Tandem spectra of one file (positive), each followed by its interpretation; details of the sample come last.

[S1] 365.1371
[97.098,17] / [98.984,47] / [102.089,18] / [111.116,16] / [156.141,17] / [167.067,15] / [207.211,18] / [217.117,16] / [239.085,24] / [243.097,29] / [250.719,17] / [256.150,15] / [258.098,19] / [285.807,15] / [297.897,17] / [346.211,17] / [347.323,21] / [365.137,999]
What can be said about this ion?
Ion formula C20H22NaO5+; adduct and structure open. Another ion of the same compound would help confirm this. It comes off at 525 s.

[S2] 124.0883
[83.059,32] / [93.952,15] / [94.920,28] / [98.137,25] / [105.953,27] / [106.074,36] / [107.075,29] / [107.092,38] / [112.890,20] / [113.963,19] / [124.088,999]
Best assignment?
Best ion formula, uncertain: C6H10N3+. This scan alone may not settle the call. It comes off at 576 s.

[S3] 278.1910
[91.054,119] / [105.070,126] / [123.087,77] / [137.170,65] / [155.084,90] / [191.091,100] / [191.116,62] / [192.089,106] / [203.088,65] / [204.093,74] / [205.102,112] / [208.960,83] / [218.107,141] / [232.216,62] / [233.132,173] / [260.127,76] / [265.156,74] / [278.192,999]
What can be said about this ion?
Ion formula C20H24N+; adduct and structure open. It comes off at 555 s.

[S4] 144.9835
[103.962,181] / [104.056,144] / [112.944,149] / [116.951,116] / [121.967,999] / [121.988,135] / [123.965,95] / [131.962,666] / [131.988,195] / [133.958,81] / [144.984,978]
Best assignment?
Reads as chromium adduct ion (CrC2H7NO3+). Confidence 0.86. It comes off at 565 s.

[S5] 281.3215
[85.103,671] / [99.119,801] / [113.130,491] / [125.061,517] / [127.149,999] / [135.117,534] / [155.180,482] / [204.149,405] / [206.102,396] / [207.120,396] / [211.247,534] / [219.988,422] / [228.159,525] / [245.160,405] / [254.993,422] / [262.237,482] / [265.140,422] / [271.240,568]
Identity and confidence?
Best ion formula, uncertain: C20H41+. Some main peaks are unassigned, so the spectrum may be mixed. It comes off at 542 s.

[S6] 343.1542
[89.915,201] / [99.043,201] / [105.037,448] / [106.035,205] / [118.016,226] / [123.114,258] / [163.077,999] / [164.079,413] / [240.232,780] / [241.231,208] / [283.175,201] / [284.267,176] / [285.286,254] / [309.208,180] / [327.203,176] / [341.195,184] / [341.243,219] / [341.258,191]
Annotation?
Best ion formula, uncertain: C20H23O5+. This scan alone may not settle the call. Some main peaks are unassigned, so the spectrum may be mixed. It comes off at 591 s.

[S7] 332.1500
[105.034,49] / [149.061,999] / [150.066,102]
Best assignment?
Tentatively Diethylene glycol dibenzoate, O=C(OCCOCCOC(=O)c1ccccc1)c1ccccc1 (C18H18O5, [M+NH4]+). This scan alone may not settle the call. Confidence 0.69. It comes off at 566 s.
Assigned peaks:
- 149.061 = C9H9O2+
- 105.034 = C7H5O+
Chance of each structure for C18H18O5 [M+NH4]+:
- Diethylene glycol dibenzoate, O=C(OCCOCCOC(=O)c1ccccc1)c1ccccc1 0.69
- not listed 0.31

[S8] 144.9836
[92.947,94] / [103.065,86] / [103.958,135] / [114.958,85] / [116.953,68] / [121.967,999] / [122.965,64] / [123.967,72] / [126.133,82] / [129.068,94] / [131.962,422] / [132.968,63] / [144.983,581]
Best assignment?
Likely inorganic or metal-containing ion. Confidence 0.80. It comes off at 593 s.

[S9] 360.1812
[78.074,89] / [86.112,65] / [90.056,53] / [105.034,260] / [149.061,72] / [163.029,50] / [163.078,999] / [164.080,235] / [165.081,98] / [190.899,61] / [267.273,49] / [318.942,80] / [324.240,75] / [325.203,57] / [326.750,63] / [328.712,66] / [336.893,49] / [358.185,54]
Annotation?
Best ion formula, uncertain: C20H26NO5+. Confidence 0.82. It comes off at 552 s.
Assigned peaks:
- 163.078 = C10H11O2+
- 149.061 = C9H9O2+
- 105.034 = C7H5O+
- 90.056 = C3H8NO2+

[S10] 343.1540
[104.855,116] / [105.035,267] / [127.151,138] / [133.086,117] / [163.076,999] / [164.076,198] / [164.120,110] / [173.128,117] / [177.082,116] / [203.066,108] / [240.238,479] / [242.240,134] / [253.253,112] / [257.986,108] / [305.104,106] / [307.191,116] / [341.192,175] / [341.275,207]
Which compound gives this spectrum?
Ion formula C20H23O5+; adduct and structure open. This scan alone may not settle the call. Some main peaks are unassigned, so the spectrum may be mixed. It comes off at 565 s.

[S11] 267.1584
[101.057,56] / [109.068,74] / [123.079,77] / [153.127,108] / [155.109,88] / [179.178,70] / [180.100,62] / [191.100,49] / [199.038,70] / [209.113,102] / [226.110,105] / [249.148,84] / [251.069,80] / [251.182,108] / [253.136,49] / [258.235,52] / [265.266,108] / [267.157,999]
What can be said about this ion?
Losses from the precursor: H2O to 249.148. Formula: undetermined. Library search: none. It comes off at 565 s.

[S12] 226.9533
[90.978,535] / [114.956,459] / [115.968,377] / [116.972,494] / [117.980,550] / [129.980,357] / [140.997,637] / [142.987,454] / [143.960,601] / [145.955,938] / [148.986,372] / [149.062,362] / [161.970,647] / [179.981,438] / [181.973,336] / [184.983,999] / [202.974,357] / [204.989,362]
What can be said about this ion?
Reads as salt cluster ion (C3HO4F3Na3+). This scan alone may not settle the call. Confidence 0.95. It comes off at 598 s.

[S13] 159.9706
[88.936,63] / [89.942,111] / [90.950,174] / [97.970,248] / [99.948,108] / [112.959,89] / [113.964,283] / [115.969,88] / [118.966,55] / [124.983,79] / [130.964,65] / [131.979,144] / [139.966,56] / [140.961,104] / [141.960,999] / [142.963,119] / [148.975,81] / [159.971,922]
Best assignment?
Best ion formula, uncertain: C4H2NO4S+. This scan alone may not settle the call. Confidence 0.83. It comes off at 600 s.
Assigned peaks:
- 159.971 = C4H2NO4S+ precursor
- 141.960 = C4NO3S+ (H2O lost)
- 113.964 = C3NO2S+ (CH2O2 lost)
- 97.970 = C3NOS+ (CH2O3 lost)

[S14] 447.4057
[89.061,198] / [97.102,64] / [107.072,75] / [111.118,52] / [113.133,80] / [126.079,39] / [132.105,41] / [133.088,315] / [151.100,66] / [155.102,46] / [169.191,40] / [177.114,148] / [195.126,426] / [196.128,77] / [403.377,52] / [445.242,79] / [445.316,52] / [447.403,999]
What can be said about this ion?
Likely formula C26H54O5 ([M+H]+, ion C26H55O5+). Confidence 0.88. It comes off at 519 s.
Assigned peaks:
- 447.403 = C26H55O5+ precursor
- 195.126 = C8H19O5+
- 113.133 = C8H17+
- 111.118 = C8H15+
- 107.072 = C4H11O3+
- 97.102 = C7H13+
Chance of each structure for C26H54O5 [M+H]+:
- 2-[2-[2-(2-octadecoxyethoxy)ethoxy]ethoxy]ethanol, CCCCCCCCCCCCCCCCCCOCCOCCOCCOCCO 0.49
- not listed 0.51

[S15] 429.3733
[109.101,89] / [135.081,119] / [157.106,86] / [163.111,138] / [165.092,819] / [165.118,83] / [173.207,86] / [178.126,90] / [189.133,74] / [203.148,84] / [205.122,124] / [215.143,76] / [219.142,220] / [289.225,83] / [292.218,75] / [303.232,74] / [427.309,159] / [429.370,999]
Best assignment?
Formula candidates: C29H49O2+ 0.48; C24H49N2O4+ 0.31. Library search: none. It comes off at 557 s.

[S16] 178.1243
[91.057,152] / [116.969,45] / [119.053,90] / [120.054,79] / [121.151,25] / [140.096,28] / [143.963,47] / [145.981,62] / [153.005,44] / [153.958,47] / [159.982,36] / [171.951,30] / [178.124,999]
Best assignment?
Best ion formula, uncertain: C11H16NO+. It comes off at 598 s.

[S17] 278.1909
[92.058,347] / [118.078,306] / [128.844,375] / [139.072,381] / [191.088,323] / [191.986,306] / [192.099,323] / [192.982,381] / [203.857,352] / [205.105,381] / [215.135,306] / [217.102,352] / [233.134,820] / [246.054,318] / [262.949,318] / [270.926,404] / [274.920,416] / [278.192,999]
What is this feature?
Best ion formula, uncertain: C20H24N+. This scan alone may not settle the call. Some main peaks are unassigned, so the spectrum may be mixed. It comes off at 599 s.

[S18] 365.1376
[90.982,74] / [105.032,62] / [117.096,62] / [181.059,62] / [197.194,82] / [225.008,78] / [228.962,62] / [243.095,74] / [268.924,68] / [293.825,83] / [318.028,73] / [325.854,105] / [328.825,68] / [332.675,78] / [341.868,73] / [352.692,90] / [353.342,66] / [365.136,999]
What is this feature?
Best ion formula, uncertain: C20H22NaO5+. Another ion of the same compound would help confirm this. It comes off at 598 s.

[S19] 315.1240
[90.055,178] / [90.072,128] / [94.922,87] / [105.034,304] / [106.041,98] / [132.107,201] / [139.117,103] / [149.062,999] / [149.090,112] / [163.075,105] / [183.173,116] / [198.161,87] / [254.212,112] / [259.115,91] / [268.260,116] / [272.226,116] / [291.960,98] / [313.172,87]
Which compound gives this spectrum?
Tentatively Diethylene glycol dibenzoate, O=C(OCCOCCOC(=O)c1ccccc1)c1ccccc1 (C18H18O5, [M+H]+). Confidence 0.60. It comes off at 576 s.
Assigned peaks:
- 149.062 = C9H9O2+
- 105.034 = C7H5O+
Chance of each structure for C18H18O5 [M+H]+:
- Diethylene glycol dibenzoate, O=C(OCCOCCOC(=O)c1ccccc1)c1ccccc1 0.60
- not listed 0.40

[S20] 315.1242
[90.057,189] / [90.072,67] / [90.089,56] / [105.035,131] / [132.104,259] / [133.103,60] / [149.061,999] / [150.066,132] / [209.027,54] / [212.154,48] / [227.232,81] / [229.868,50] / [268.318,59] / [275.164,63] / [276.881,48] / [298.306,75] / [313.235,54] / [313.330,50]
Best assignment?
Tentatively Diethylene glycol dibenzoate, O=C(OCCOCCOC(=O)c1ccccc1)c1ccccc1 or a related isomer (C18H18O5, [M+H]+). Confidence 0.58. It comes off at 535 s.
Assigned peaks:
- 149.061 = C9H9O2+
- 133.103 = C10H13+
- 105.035 = C7H5O+
Chance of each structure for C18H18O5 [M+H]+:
- Diethylene glycol dibenzoate, O=C(OCCOCCOC(=O)c1ccccc1)c1ccccc1 0.43
- not listed 0.57

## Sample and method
Species: Homo sapiens
MS platform: maXis
Preparation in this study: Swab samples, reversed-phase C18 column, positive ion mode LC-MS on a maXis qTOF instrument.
Material: skin swab, chest
Method: C18 column, positive mode, maXis
Data set: Surferbiome Morocco
Accession: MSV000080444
